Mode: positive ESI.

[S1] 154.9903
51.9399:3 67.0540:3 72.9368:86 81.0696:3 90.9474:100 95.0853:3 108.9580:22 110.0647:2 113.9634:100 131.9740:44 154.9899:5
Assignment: Likely inorganic or metal-containing ion. Eluted at 373 s.

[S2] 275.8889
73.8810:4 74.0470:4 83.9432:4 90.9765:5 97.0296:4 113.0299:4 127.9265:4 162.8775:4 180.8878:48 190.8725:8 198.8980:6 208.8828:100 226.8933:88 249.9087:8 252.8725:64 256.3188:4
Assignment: Likely inorganic or metal-containing ion. Eluted at 373 s.

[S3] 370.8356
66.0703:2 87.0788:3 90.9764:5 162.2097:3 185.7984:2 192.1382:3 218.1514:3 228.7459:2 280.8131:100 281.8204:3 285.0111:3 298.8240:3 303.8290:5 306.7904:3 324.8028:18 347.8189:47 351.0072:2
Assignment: Likely inorganic or metal-containing ion. Eluted at 375 s.

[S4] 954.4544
97.0281:18[C5H5O2+] 115.0387:21[C5H7O3+] 122.9290:2 127.0388:15[C6H7O3+] 133.0493:5[C5H9O4+] 145.0494:44[C6H9O4+] 163.0599:14[C6H11O5+] 202.9895:3 223.0594:3 227.2321:3 241.0705:7[C11H13O6+] 255.2110:4[C19H27+] 259.0809:8[C11H15O7+] 273.2208:10[C19H29O+] 295.1025:47[C11H19O9+] 301.2154:5[C20H29O2+] 319.2268:100[C20H31O3+] 325.1130:42[C12H21O10+] 346.8722:3 366.9745:4 409.7025:4 429.3766:4 457.1560:4 578.1368:3 929.2433:4
Assignment: Tentatively C=C1CC23CCC4C(C)(C(=O)OC5OC(CO)C(O)C(O)C5O)CCCC4(C)C2CCC1(OC1OC(CO)C(O)C(OC2OCC(O)C(O)C2O)C1OC1OC(CO)C(O)C(O)C1O)C3 or a related isomer (C43H68O22, [M+NH4]+). Likely class: Prenol lipids. Eluted at 377 s.

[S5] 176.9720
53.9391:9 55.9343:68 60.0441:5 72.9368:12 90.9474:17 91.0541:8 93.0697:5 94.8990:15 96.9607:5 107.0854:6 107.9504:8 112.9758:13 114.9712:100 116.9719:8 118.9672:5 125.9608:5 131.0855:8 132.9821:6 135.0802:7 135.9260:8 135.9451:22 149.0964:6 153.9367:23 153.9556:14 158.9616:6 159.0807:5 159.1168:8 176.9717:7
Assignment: Likely inorganic or metal-containing ion. Eluted at 378 s.

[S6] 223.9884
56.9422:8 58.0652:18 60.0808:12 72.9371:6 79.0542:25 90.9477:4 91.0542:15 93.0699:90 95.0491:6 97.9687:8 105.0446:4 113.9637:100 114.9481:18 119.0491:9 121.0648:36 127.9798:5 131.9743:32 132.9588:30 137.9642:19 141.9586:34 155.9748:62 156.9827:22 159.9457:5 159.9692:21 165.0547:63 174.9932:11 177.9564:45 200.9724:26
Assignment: Likely inorganic or metal-containing ion. Eluted at 379 s.

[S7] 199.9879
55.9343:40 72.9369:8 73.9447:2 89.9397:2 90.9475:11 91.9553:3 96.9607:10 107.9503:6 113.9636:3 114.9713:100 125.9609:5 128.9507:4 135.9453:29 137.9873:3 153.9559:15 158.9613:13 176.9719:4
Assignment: Likely inorganic or metal-containing ion. Eluted at 379 s.

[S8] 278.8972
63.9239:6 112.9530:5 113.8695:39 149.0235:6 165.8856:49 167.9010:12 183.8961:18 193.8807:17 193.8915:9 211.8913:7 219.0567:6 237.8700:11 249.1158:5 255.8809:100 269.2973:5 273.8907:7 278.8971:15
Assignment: Likely inorganic or metal-containing ion. Eluted at 381 s.

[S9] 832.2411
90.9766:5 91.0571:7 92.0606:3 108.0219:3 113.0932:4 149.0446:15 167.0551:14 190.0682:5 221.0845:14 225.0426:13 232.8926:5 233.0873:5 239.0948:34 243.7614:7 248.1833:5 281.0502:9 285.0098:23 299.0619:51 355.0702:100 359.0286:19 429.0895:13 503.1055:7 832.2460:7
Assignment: Likely siloxane background ion. Eluted at 382 s.

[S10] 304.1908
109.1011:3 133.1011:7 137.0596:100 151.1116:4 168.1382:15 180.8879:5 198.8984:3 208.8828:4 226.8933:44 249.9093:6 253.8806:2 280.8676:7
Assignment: Low-mass fragments fit 168.1382 C10H18NO+, 137.0596 C8H9O2+, 133.1011 C10H13+. No confident formula. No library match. Eluted at 382 s.

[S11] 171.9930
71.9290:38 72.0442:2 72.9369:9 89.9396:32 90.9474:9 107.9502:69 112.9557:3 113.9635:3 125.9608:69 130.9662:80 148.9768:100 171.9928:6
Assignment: Likely inorganic or metal-containing ion. Eluted at 384 s.

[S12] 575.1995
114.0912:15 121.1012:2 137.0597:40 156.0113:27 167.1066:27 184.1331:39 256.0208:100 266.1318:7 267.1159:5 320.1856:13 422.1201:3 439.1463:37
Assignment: Low-mass fragments fit 167.1066 C10H15O2+, 137.0597 C8H9O2+, 114.0912 C6H12NO+. No confident formula. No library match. Eluted at 387 s.

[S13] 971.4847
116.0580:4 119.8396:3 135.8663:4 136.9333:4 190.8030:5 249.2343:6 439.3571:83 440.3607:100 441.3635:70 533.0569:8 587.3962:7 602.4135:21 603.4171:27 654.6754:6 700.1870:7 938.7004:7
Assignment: Tentative composition C48H75O20+. Eluted at 388 s.

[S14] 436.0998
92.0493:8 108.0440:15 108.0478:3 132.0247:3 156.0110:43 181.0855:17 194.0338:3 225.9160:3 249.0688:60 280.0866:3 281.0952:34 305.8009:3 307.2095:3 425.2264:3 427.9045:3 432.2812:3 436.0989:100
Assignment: Formula candidates: C19H22N3O5S2+ 0.72. If right, neutral C19H21N3O5S2, [M+H]+. If C19H22N3O5S2+: assigned ions: 281.0952 C13H17N2O3S+, 249.0688 C12H13N2O2S+, 181.0855 C10H13O3+, 156.0110 C6H6NO2S+, 108.0478 C3H10NOS+, 108.0440 C6H6NO+, 92.0493 C6H6N+. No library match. Eluted at 389 s.

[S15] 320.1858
66.9067:3 108.0886:3 111.0437:6[C6H7O2+] 112.0475:5 121.1009:33[C9H13+] 122.1042:23 128.0703:15[C6H10NO2+] 129.0736:4 137.0594:100[C8H9O2+] 138.0628:93 149.0958:4 150.0991:5 167.1064:15[C10H15O2+] 167.8810:3 168.1097:17 175.9588:3 179.8899:3 184.1328:17[C10H18NO2+] 184.8594:3 185.1364:18 208.8832:6 221.9145:4 226.8929:4 252.8725:3 256.8440:6 257.8761:8 274.8549:10 280.8920:5
Assignment: C18H26NO4+; most likely C18H25NO4 as [M+H]+. No structure assigned. Eluted at 389 s.

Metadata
Instrument: Orbitrap Fusion Lumos
Method: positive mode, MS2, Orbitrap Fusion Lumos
Run type: pooled QC
Project: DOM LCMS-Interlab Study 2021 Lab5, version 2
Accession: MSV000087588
